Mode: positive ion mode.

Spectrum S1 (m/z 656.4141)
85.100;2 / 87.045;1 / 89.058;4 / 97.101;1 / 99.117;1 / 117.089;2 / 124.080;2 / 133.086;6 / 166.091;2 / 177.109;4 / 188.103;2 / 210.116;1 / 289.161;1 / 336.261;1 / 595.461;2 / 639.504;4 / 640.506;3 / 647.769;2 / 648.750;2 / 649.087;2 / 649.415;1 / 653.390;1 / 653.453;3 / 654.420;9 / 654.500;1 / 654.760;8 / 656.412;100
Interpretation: Small ions: 133.086 C6H13O3+, 99.117 C7H15+, 97.101 C7H13+, 85.100 C6H13+. Often a marker: 133.086 (polyethylene glycol unit); isomers are possible. No formula scored well. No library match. tR 462 s.

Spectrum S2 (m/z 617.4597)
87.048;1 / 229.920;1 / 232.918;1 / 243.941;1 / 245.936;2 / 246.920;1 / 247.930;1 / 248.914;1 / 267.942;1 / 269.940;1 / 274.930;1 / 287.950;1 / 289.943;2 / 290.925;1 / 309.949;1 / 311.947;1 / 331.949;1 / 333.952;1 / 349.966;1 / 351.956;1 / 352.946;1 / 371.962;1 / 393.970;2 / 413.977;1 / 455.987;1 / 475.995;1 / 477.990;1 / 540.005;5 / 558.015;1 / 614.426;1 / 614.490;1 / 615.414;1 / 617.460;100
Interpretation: Ion formula probably C32H66NaO9+. This ion alone may not settle the call. tR 460 s.

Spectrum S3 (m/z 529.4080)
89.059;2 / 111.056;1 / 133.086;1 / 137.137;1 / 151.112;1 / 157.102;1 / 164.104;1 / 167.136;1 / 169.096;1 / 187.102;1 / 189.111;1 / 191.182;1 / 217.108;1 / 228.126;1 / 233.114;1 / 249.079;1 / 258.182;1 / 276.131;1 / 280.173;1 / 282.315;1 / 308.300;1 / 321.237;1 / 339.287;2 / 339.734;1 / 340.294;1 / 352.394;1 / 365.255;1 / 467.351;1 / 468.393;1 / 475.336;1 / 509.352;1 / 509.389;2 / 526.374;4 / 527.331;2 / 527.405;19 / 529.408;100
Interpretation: Ion formula probably C28H58NaO7+. This ion alone may not settle the call. tR 457 s.

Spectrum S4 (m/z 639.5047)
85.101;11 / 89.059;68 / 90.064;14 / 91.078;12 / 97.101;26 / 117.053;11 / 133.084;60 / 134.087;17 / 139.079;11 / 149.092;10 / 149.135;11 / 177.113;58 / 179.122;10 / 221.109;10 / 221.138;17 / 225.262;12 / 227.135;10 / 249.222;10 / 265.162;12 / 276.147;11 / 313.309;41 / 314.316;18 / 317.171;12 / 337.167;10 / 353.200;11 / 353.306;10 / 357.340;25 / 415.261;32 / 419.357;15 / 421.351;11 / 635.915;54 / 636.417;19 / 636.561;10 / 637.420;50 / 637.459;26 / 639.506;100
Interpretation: C34H71O10+; most likely C34H70O10 as [M+H]+. No structure assigned. tR 461 s.

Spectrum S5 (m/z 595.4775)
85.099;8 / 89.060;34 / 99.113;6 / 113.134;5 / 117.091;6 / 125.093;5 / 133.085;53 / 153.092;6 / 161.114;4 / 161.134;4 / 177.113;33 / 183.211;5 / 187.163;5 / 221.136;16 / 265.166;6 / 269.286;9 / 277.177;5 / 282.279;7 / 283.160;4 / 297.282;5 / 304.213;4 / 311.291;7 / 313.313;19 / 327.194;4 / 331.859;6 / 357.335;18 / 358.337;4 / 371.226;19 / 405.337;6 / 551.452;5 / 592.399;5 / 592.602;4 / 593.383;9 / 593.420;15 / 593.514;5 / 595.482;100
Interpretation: Small ions: 117.091 C6H13O2+, 89.060 C4H9O2+. Often a marker: 89.060 (polyethylene glycol unit); isomers are possible. No formula scored well. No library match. tR 461 s.

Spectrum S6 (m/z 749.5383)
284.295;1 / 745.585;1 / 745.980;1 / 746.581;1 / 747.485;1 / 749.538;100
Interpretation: Ion formula probably C38H78NaO12+. This ion alone may not settle the call. tR 457 s.

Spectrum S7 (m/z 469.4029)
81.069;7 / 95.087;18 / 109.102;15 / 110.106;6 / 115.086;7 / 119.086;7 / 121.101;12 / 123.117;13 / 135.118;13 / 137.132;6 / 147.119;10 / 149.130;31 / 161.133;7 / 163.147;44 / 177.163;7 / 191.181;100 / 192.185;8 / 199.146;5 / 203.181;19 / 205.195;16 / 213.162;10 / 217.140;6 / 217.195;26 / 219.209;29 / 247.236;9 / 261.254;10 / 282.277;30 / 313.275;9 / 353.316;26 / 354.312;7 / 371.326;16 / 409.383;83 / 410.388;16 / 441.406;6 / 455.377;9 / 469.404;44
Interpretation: Composition C32H53O2+; not identified further. A better scan would help confirm this. tR 459 s.

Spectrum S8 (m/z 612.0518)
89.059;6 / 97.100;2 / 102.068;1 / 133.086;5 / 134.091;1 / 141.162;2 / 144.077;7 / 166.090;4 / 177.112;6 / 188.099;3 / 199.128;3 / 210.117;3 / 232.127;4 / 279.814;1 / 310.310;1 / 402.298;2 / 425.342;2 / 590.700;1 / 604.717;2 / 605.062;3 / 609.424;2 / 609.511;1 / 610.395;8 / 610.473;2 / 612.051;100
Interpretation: Small ions: 133.086 C6H13O3+, 97.100 C7H13+, 89.059 C4H9O2+. Often a marker: 133.086 (polyethylene glycol unit), 89.059 (polyethylene glycol unit); isomers are possible. No formula scored well. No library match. tR 467 s.

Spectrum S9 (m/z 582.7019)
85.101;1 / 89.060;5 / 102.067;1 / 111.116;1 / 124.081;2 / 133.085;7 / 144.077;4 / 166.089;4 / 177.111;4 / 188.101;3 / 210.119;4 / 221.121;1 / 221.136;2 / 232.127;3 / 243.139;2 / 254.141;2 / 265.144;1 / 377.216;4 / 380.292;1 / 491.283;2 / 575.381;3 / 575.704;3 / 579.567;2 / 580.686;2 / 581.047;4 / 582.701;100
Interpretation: Small ions: 111.116 C8H15+, 89.060 C4H9O2+, 85.101 C6H13+. Often a marker: 89.060 (polyethylene glycol unit); isomers are possible. No formula scored well. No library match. tR 467 s.

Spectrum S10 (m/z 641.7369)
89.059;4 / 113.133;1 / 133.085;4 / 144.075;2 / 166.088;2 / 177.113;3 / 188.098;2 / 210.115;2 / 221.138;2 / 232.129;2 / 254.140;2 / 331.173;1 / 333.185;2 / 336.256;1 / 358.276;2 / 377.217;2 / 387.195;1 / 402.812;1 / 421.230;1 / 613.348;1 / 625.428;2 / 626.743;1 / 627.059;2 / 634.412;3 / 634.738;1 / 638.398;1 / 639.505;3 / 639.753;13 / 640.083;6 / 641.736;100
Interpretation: Small ions: 113.133 C8H17+, 89.059 C4H9O2+. Often a marker: 89.059 (polyethylene glycol unit); isomers are possible. No formula scored well. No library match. tR 464 s.

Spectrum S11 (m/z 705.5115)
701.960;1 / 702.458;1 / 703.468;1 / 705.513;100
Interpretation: Ion formula probably C36H74NaO11+. This ion alone may not settle the call. tR 458 s.

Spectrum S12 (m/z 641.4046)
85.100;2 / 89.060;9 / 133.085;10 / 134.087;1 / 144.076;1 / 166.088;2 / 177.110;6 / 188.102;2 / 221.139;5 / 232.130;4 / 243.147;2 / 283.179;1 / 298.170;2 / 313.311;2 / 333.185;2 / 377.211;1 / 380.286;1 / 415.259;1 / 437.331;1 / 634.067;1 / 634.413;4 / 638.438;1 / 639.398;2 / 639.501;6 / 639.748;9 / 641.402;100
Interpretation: Ion formula probably C36H58NaO8+. A better scan would help confirm this. tR 463 s.

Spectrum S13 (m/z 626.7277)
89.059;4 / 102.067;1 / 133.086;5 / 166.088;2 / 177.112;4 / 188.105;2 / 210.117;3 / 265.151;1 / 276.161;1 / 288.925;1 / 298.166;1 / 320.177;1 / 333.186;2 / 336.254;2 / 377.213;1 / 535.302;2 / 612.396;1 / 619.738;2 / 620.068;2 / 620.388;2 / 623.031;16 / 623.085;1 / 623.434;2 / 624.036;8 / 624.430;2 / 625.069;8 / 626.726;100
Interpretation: Small ions: 133.086 C6H13O3+, 89.059 C4H9O2+. Often a marker: 133.086 (polyethylene glycol unit), 89.059 (polyethylene glycol unit); isomers are possible. No formula scored well. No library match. tR 465 s.

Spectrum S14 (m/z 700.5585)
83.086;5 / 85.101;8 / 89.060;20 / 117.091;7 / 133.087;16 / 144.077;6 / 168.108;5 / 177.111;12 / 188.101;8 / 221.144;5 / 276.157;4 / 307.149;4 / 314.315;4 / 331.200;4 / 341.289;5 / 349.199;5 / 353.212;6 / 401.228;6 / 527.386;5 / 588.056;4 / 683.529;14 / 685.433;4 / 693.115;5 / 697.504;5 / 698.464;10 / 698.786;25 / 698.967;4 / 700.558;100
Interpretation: C36H78NO11+; most likely C36H74O11 as [M+NH4]+. No structure assigned. tR 459 s.

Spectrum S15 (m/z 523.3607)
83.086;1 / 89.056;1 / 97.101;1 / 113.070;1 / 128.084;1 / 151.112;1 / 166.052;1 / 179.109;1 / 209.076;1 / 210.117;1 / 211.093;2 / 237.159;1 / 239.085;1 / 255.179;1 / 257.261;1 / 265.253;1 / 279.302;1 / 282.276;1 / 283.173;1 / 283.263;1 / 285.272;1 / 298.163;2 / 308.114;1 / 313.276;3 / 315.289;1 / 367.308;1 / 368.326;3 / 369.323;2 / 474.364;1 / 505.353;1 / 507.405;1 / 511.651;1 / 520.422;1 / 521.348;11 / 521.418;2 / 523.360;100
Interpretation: Ion formula probably C28H52NaO7+. A better scan would help confirm this. tR 456 s.

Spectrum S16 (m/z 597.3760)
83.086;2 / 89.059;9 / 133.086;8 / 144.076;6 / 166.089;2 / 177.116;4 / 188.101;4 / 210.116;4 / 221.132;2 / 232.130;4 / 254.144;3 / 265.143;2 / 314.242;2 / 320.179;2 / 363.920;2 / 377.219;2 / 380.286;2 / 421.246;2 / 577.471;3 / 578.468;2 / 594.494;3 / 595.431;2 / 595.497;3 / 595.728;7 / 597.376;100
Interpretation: Small ions: 144.076 C5H10N3O2+, 133.086 C6H13O3+, 89.059 C4H9O2+, 83.086 C6H11+. Often a marker: 133.086 (polyethylene glycol unit), 89.059 (polyethylene glycol unit); isomers are possible. No formula scored well. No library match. tR 468 s.
